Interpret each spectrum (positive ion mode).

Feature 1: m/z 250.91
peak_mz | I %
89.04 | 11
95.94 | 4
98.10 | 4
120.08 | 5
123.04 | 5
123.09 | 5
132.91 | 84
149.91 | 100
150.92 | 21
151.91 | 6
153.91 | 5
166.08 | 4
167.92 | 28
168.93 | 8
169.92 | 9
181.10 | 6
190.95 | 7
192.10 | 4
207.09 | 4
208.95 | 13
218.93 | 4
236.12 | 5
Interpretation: Reads as inorganic or metal-containing ion. Observed at 158 s.

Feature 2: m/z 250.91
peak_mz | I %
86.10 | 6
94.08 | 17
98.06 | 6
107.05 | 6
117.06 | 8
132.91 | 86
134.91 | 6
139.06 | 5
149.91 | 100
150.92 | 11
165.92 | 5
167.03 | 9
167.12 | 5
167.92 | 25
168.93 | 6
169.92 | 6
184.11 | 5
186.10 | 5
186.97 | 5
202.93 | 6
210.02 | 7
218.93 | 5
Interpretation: Reads as inorganic or metal-containing ion. Observed at 161 s.

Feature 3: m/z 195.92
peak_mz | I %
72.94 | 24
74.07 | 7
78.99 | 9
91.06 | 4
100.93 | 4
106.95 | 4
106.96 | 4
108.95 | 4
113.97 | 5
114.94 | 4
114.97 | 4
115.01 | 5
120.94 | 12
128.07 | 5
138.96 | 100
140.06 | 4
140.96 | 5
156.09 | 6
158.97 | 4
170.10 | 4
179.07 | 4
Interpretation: Reads as inorganic or metal-containing ion. Observed at 162 s.

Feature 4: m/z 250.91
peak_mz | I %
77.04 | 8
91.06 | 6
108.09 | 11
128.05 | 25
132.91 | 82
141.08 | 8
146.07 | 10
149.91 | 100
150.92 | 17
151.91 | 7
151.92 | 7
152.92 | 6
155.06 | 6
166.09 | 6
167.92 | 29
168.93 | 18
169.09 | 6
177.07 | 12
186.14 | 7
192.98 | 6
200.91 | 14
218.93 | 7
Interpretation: Reads as inorganic or metal-containing ion. Observed at 162 s.

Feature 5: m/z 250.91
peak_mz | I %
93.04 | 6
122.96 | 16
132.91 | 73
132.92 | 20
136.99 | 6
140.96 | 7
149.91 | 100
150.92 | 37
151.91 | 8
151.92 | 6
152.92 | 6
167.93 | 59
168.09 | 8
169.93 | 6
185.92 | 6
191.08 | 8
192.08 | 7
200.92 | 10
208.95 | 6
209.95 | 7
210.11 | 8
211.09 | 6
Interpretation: Reads as inorganic or metal-containing ion. Observed at 177 s.

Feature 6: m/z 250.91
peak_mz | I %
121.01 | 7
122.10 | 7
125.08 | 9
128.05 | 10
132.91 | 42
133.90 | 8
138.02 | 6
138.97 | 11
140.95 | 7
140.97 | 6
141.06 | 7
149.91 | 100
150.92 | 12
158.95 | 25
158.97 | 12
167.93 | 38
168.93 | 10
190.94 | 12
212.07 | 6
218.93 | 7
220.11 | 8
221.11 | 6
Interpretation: Reads as inorganic or metal-containing ion. Observed at 182 s.

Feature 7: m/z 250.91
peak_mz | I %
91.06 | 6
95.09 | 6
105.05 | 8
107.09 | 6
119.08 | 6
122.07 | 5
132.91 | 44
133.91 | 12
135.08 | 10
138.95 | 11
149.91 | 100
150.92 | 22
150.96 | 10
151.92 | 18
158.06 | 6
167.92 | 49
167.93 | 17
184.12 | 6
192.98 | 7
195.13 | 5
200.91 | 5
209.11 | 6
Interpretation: Reads as inorganic or metal-containing ion. This scan alone may not settle the call. Observed at 183 s.

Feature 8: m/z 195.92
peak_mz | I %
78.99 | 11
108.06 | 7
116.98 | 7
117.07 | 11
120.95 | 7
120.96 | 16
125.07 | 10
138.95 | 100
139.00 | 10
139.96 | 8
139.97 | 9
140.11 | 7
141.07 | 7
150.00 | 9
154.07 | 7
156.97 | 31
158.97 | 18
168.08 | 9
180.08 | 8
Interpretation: Reads as inorganic or metal-containing ion. Observed at 184 s.

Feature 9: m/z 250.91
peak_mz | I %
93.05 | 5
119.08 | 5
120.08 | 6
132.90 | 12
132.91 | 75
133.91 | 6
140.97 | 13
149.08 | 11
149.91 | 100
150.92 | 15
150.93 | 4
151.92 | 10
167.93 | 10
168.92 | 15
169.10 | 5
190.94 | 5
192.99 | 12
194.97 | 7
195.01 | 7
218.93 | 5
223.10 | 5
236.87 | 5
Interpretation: Reads as inorganic or metal-containing ion. Observed at 185 s.

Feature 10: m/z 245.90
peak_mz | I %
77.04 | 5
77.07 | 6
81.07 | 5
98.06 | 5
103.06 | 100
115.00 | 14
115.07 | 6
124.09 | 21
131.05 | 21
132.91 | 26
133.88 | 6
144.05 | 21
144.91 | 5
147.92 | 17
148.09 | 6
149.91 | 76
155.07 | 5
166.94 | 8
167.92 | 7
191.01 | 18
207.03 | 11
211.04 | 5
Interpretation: Reads as inorganic or metal-containing ion. This scan alone may not settle the call. Observed at 185 s.

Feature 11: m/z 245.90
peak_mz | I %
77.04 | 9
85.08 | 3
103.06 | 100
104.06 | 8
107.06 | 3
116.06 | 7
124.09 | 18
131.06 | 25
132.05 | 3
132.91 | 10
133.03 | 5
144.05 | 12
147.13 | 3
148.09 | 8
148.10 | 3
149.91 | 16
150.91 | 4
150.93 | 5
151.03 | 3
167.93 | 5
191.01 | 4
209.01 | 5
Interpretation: Reads as inorganic or metal-containing ion. This scan alone may not settle the call. Observed at 187 s.

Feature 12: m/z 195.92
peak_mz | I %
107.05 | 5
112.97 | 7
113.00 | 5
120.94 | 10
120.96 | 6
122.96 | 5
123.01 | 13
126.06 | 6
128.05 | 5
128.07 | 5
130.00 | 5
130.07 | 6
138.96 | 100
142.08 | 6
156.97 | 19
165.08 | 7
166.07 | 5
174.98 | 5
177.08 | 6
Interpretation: Reads as inorganic or metal-containing ion. Observed at 193 s.

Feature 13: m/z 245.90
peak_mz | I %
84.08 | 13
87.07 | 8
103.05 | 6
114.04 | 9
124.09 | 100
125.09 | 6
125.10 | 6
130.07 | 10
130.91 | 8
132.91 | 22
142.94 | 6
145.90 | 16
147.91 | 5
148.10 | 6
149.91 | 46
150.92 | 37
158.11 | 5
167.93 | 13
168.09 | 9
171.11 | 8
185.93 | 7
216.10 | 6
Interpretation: Reads as inorganic or metal-containing ion. This scan alone may not settle the call. Observed at 199 s.

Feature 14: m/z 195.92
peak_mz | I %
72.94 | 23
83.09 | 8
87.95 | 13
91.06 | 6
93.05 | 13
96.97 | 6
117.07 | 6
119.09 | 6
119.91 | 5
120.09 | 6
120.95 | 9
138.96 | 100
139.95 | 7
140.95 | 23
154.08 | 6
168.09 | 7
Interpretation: Reads as inorganic or metal-containing ion. Observed at 203 s.

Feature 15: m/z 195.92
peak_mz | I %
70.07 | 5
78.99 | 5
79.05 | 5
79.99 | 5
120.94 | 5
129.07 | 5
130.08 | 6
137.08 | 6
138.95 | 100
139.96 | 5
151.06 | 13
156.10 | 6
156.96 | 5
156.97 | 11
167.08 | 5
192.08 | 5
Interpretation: Reads as inorganic or metal-containing ion. Observed at 212 s.

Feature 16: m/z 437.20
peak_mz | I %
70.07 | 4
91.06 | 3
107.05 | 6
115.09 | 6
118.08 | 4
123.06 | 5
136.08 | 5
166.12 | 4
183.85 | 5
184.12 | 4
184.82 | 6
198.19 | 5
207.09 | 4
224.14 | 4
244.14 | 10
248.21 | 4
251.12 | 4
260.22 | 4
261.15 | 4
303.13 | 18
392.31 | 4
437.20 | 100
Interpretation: Tentative composition C20H29N4O7+. This spectrum alone may not be enough to confirm it. Observed at 218 s.

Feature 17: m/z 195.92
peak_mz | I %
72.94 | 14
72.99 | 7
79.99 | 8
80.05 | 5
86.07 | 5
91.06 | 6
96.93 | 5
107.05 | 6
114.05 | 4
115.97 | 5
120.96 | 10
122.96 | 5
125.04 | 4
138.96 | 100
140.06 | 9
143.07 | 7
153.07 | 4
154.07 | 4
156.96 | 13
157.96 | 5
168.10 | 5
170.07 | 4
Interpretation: Reads as inorganic or metal-containing ion. This scan alone may not settle the call. Observed at 219 s.

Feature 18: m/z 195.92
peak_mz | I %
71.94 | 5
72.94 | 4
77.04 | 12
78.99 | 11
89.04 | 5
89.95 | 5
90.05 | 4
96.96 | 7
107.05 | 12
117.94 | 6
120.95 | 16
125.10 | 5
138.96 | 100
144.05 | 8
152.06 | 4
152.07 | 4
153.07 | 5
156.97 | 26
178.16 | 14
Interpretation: Reads as inorganic or metal-containing ion. This scan alone may not settle the call. Observed at 233 s.

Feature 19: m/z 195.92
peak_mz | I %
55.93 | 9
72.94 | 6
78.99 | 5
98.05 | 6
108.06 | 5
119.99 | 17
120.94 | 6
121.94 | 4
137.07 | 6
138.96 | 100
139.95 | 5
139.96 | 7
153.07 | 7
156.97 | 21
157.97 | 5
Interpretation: Reads as inorganic or metal-containing ion. Observed at 248 s.

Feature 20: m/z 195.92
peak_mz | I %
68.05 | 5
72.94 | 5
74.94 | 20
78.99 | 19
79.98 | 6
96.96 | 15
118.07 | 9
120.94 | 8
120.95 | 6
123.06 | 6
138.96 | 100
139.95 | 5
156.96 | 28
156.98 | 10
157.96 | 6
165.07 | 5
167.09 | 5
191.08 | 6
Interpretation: Reads as inorganic or metal-containing ion. This scan alone may not settle the call. Observed at 260 s.

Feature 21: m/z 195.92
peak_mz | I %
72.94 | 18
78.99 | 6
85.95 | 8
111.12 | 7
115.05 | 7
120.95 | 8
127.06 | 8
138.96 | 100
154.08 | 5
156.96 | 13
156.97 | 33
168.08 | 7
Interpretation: Reads as inorganic or metal-containing ion. Observed at 261 s.

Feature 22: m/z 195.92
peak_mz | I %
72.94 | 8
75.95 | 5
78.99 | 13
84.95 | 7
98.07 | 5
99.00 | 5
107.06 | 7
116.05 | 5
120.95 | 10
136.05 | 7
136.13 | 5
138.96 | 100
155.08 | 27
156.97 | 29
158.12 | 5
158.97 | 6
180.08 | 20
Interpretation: Reads as inorganic or metal-containing ion. This scan alone may not settle the call. Observed at 264 s.
